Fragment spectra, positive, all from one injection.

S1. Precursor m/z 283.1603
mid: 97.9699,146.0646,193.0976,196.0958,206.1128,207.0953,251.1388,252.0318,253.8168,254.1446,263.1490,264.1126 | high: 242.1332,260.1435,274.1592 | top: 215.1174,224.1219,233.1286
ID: Tentative composition C12H24N2NaO4+. A better scan would help confirm this. Some main peaks are unassigned, so the spectrum may be mixed. Elutes at 5.3 min.

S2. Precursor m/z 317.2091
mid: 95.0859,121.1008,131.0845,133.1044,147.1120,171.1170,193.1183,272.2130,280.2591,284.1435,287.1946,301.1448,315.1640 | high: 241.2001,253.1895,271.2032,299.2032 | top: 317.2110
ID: Ion formula C20H29O3+; adduct and structure open. Some main peaks are unassigned, so the spectrum may be mixed. Elutes at 5.2 min.

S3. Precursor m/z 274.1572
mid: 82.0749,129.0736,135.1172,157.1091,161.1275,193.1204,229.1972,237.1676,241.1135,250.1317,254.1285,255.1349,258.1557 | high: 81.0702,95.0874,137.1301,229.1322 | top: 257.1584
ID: By mass alone: 135.1172 C10H15+, 81.0702 C6H9+. Formula: undetermined. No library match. Elutes at 4.8 min.

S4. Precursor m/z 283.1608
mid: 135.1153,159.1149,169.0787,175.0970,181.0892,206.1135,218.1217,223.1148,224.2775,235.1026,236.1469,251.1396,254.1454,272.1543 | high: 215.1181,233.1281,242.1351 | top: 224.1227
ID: Tentative composition C12H24N2NaO4+. A better scan would help confirm this. Elutes at 5.2 min.
Annotated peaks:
175.0970: C8H15O4+ (C4H9N2Na lost)
206.1135: C10H17NNaO2+ (C2H7NO2 lost)
224.1227: C10H19NNaO3+ (C2H5NO lost)

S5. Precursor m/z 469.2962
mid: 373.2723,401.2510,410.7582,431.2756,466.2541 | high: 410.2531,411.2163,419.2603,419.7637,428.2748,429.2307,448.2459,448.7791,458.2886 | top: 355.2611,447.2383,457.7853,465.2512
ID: Formula: undetermined. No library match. Elutes at 4.9 min.

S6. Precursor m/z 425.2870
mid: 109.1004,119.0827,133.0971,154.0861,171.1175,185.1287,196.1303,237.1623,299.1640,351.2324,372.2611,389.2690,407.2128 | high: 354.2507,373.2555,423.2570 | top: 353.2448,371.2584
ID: Tentative composition C24H41O6+. Elutes at 4.8 min.

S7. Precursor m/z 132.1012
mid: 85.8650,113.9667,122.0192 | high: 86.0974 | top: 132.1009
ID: Tentatively Leucine, CC(C)CC(N)C(=O)O or a related isomer (C6H13NO2, [M+H]+). Class: Carboxylic acids and derivatives. Elutes at 5.3 min.
Annotated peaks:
86.0974: C5H12N+ (CH2O2 lost)
132.1009: precursor
Structure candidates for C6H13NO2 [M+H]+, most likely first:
Leucine, CC(C)CC(N)C(=O)O, p=0.59
Isoleucine, CCC(C)C(N)C(=O)O, p=0.06
not listed, p=0.35

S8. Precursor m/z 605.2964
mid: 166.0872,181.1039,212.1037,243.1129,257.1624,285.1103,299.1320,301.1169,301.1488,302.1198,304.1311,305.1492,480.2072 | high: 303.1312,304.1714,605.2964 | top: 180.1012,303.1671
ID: C33H41N4O7+; most likely C33H40N4O7 as [M+H]+. No structure assigned. Class: Tetrapyrroles and derivatives. A better scan would help confirm this. Elutes at 4.8 min.
Annotated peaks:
166.0872: C9H12NO2+
180.1012: C10H14NO2+
299.1320: C12H19N4O5+
301.1169: C16H17N2O4+
301.1488: C12H21N4O5+
302.1198: C13H20NO7+
480.2072: C26H30N3O6+ (C7H11NO lost)
605.2964: precursor

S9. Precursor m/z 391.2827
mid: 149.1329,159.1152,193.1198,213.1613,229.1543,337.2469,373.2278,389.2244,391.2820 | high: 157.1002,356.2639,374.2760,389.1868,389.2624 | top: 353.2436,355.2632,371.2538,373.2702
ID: Ion formula C24H39O4+; adduct and structure open. Elutes at 4.9 min.

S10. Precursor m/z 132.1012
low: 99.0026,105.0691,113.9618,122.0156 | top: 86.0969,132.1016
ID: Tentatively Leucine, CC(C)CC(N)C(=O)O or a related isomer (C6H13NO2, [M+H]+). Class: Carboxylic acids and derivatives. Elutes at 5.1 min.
Annotated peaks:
86.0969: C5H12N+ (CH2O2 lost)
132.1016: precursor
Structure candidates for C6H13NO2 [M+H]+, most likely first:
Leucine, CC(C)CC(N)C(=O)O, p=0.60
Isoleucine, CCC(C)C(N)C(=O)O, p=0.06
not listed, p=0.34

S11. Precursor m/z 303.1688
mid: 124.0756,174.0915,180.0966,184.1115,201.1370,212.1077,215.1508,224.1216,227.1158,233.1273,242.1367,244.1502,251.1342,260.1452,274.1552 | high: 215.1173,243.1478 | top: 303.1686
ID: C17H23N2O3+; most likely C17H22N2O3 as [M+H]+. No structure assigned. Elutes at 4.9 min.
Annotated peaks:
124.0756: C7H10NO+ (C10H13NO2 lost)
174.0915: C11H12NO+ (C6H11NO2 lost)
184.1115: C13H14N+ (C4H9NO3 lost)
201.1370: C13H17N2+ (C4H6O3 lost)
212.1077: C14H14NO+ (C3H9NO2 lost)
215.1173: C13H15N2O+ (C4H8O2 lost)
227.1158: C14H15N2O+ (C3H8O2 lost)
233.1273: C13H17N2O2+ (C4H6O lost)
243.1478: C15H19N2O+ (C2H4O2 lost)
303.1686: precursor

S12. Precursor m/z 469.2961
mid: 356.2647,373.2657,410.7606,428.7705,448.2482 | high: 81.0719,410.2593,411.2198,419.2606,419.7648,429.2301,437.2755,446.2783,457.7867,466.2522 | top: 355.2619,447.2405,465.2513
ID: Formula: undetermined. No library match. Elutes at 5.0 min.

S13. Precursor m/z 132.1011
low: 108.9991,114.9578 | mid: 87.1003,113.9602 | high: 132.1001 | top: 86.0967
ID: Tentatively Leucine, CC(C)CC(N)C(=O)O or a related isomer (C6H13NO2, [M+H]+). Class: Carboxylic acids and derivatives. Elutes at 4.9 min.
Annotated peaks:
86.0967: C5H12N+ (CH2O2 lost)
132.1001: precursor
Structure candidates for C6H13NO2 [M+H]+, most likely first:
Leucine, CC(C)CC(N)C(=O)O, p=0.61
Isoleucine, CCC(C)C(N)C(=O)O, p=0.07
not listed, p=0.32

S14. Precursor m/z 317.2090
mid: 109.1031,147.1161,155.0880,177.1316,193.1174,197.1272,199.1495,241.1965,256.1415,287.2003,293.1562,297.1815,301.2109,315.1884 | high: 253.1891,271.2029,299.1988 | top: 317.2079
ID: C20H29O3+; most likely C20H28O3 as [M+H]+. No structure assigned. Elutes at 5.3 min.

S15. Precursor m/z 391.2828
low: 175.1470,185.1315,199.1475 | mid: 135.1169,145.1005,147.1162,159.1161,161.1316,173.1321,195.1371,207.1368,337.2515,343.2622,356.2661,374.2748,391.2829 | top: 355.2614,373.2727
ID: [M+H-H2O]+ of C24H40O5; probably cholic acid, CC(CCC(=O)O)C1CCC2C3C(O)CC4CC(O)CCC4(C)C3CC(O)C12C or a near isomer. Class: Steroids and steroid derivatives. Elutes at 4.9 min.
Annotated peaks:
135.1169: C10H15+
145.1005: C11H13+
147.1162: C11H15+
159.1161: C12H15+
161.1316: C12H17+
173.1321: C13H17+
175.1470: C13H19+
185.1315: C14H17+
195.1371: C12H19O2+ (C12H20O2 lost)
199.1475: C15H19+ (C9H20O4 lost)
207.1368: C13H19O2+ (C11H20O2 lost)
337.2515: C24H33O+ (3 H2O lost)
343.2622: C23H35O2+ (CH4O2 lost)
355.2614: C24H35O2+ (2 H2O lost)
373.2727: C24H37O3+ (H2O lost)
391.2829: precursor
Structure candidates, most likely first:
cholic acid, CC(CCC(=O)O)C1CCC2C3C(O)CC4CC(O)CCC4(C)C3CC(O)C12C as [M+H-H2O]+, p=0.36
CC(CCC(=O)O)C1CCC2C3CCC4CC(O)CCC4(C)C34OC4CC12C as [M+H]+, p=0.04
3beta-Hydroxy-11-oxo-5beta-cholan-24-oic Acid, CC(CCC(=O)O)C1CCC2C3CCC4CC(O)CCC4(C)C3C(=O)CC12C as [M+H]+, p=0.04
CC(CCC(=O)O)C1CCC2C3C(O)CC4CC(O)CCC4(C)C3C(O)CC12C as [M+H-H2O]+, p=0.04
3alpha,12alpha,15alpha-Trihydroxy-5beta-cholan-24-oic Acid, CC(CCC(=O)O)C1CC(O)C2C3CCC4CC(O)CCC4(C)C3CC(O)C12C as [M+H-H2O]+, p=0.04
not listed, p=0.48

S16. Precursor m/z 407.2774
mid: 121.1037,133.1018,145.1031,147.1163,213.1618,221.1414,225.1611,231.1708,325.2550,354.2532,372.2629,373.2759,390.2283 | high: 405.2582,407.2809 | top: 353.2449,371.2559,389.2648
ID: C24H39O5+; most likely C24H38O5 as [M+H]+. No structure assigned. Class: Steroids and steroid derivatives. Elutes at 5.1 min.
Annotated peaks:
133.1018: C10H13+
147.1163: C11H15+
213.1618: C16H21+ (C8H18O5 lost)
231.1708: C16H23O+ (C8H16O4 lost)
353.2449: C24H33O2+ (3 H2O lost)
371.2559: C24H35O3+ (2 H2O lost)
389.2648: C24H37O4+ (H2O lost)
407.2809: precursor
Structure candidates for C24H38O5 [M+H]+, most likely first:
7-Ketodeoxycholic acid, CC(CCC(=O)O)C1CCC2C3C(=O)CC4CC(O)CCC4(C)C3CC(O)C12C, p=0.36
3alpha,9alpha-Dihydroxy-11-oxo-5beta-cholan-24-oic Acid, CC(CCC(=O)O)C1CCC2C3CCC4CC(O)CCC4(C)C3(O)C(=O)CC12C, p=0.05
3alpha,12beta-Dihydroxy-11-oxo-5beta-cholan-24-oic Acid, CC(CCC(=O)O)C1CCC2C3CCC4CC(O)CCC4(C)C3C(=O)C(O)C12C, p=0.05
not listed, p=0.54

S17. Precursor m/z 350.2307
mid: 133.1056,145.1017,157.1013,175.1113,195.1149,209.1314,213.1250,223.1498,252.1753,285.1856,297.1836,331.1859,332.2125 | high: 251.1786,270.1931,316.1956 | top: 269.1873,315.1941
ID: Tentatively CC(C)(O)c1ccc2c(c1)C(O)CC1C(C)(C(=O)O)CCCC21C or a related isomer (C20H28O4, [M+NH4]+). Elutes at 5.1 min.
Annotated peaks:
145.1017: C11H13+
157.1013: C12H13+ (C8H19NO4 lost)
175.1113: C12H15O+ (C8H17NO3 lost)
251.1786: C19H23+ (CH9NO4 lost)
252.1753: C18H22N+ (C2H10O4 lost)
269.1873: C19H25O+ (CH7NO3 lost)
285.1856: C19H25O2+ (CH7NO2 lost)
297.1836: C20H25O2+ (2 H2O + NH3 lost)
315.1941: C20H27O3+ (H2O + NH3 lost)
Structure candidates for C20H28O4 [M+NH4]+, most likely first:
CC(C)(O)c1ccc2c(c1)C(O)CC1C(C)(C(=O)O)CCCC21C, p=0.27
CC(CO)c1ccc2c(c1)C(O)CC1C(C)(C(=O)O)CCCC21C, p=0.12
1beta,7beta-Dihydroxydehydroabietic acid, CC(C)c1ccc2c(c1)C(O)CC1C(C)(C(=O)O)CCC(O)C21C, p=0.05
CC(C)(O)c1ccc2c(c1)CCC1C(C)(C(=O)O)CCC(O)C21C, p=0.03
CC(O)(CO)c1ccc2c(c1)CCC1C(C)(C(=O)O)CCCC21C, p=0.03
not listed, p=0.50

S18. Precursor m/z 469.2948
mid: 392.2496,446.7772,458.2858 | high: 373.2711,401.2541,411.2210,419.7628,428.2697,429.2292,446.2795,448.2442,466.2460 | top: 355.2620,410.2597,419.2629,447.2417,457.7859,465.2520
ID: Formula: undetermined. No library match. Elutes at 5.0 min.

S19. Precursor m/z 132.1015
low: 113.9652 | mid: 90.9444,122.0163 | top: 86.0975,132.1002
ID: Tentatively Leucine, CC(C)CC(N)C(=O)O or a related isomer (C6H13NO2, [M+H]+). Class: Carboxylic acids and derivatives. Elutes at 5.3 min.
Annotated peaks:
86.0975: C5H12N+ (CH2O2 lost)
132.1002: precursor
Structure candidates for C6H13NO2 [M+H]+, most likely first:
Leucine, CC(C)CC(N)C(=O)O, p=0.60
Isoleucine, CCC(C)C(N)C(=O)O, p=0.06
not listed, p=0.34

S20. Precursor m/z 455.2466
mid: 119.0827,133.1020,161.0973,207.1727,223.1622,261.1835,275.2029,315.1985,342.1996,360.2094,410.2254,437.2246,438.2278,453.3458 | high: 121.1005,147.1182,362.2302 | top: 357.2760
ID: Mass differences fit CH3NO to 410.2254. Formula: undetermined. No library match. Elutes at 5.1 min.

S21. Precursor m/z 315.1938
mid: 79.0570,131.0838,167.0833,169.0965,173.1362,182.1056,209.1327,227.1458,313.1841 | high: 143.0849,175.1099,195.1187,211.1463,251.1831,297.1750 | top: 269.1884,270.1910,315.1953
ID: C20H27O3+; most likely C20H26O3 as [M+H]+. No structure assigned. Elutes at 5.2 min.

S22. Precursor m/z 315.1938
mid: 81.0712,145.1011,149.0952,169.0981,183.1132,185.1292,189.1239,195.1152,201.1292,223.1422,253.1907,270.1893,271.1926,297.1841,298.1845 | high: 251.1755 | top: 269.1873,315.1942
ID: C20H27O3+; most likely C20H26O3 as [M+H]+. No structure assigned. Class: Prenol lipids. Elutes at 5.1 min.
Annotated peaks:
81.0712: C6H9+
145.1011: C11H13+ (C9H14O3 lost)
149.0952: C10H13O+ (C10H14O2 lost)
195.1152: C15H15+ (C5H12O3 lost)
251.1755: C19H23+ (CH2O2 + H2O lost)
269.1873: C19H25O+ (CH2O2 lost)
297.1841: C20H25O2+ (H2O lost)
315.1942: precursor

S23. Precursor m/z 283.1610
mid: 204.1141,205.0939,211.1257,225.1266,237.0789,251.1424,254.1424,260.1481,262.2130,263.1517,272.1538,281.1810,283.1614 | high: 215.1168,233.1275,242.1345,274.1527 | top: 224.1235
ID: Tentative composition C12H24N2NaO4+. A better scan would help confirm this. Elutes at 5.2 min.
Annotated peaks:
224.1235: C10H19NNaO3+ (C2H5NO lost)
242.1345: C10H21NNaO4+ (C2H3N lost)
283.1614: precursor

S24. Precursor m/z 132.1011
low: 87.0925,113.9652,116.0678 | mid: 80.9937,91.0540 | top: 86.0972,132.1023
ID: Tentatively Leucine, CC(C)CC(N)C(=O)O or a related isomer (C6H13NO2, [M+H]+). Class: Carboxylic acids and derivatives. A better scan would help confirm this. Elutes at 5.2 min.
Annotated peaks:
86.0972: C5H12N+ (CH2O2 lost)
132.1023: precursor
Structure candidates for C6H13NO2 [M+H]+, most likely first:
Leucine, CC(C)CC(N)C(=O)O, p=0.56
Isoleucine, CCC(C)C(N)C(=O)O, p=0.06
not listed, p=0.38

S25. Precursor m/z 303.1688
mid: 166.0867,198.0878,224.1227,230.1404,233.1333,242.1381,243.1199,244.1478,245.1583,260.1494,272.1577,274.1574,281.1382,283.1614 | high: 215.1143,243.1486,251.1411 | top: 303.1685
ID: Tentative composition C17H23N2O3+. A better scan would help confirm this. Elutes at 5.0 min.

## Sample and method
Organism: Mus musculus
Mass spectrometer: maXis
Preparation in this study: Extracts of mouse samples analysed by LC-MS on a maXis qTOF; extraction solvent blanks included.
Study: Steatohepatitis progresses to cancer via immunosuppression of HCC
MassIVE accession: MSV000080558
